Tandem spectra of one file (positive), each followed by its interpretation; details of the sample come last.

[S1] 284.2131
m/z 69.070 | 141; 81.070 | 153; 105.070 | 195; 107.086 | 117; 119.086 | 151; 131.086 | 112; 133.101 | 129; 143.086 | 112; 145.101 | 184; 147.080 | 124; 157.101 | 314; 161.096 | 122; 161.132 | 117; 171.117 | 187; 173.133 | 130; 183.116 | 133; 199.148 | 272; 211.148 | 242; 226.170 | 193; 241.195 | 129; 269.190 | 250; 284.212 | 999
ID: By mass alone: 173.133 C13H17+, 171.117 C13H15+, 161.132 C12H17+, 157.101 C12H13+, 145.101 C11H13+, 143.086 C11H11+, 133.101 C10H13+, 131.086 C10H11+, 119.086 C9H11+, 107.086 C8H11+, 105.070 C8H9+, 81.070 C6H9+, 69.070 C5H9+. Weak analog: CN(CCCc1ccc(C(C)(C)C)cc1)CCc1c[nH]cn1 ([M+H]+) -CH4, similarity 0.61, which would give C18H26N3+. Observed at 311 s.

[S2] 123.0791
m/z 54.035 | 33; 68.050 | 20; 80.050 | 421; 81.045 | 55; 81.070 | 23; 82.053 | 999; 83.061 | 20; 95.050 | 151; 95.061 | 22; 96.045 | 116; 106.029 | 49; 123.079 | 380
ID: By mass alone: 95.050 C6H7O+, 81.045 C4H5N2+, 80.050 C5H6N+. Observed at 321 s.

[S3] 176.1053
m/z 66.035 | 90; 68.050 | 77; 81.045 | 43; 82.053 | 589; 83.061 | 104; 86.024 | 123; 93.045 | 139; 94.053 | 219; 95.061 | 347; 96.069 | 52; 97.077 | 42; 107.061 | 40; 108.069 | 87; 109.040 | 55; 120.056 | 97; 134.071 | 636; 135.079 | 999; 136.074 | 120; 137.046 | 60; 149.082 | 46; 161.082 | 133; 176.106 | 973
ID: By mass alone: 134.071 C7H8N3+, 120.056 C6H6N3+, 86.024 C3H4NO2+, 83.061 C4H7N2+, 68.050 C4H6N+, 66.035 C4H4N+. Observed at 309 s.

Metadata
Sample origin: Golden Syrian hamster
Instrument: Q Exactive Plus
Run details: health: uninfected; method: C8 column, positive mode, Q Exactive Plus; material: liver; treatment: no antibiotics
Study: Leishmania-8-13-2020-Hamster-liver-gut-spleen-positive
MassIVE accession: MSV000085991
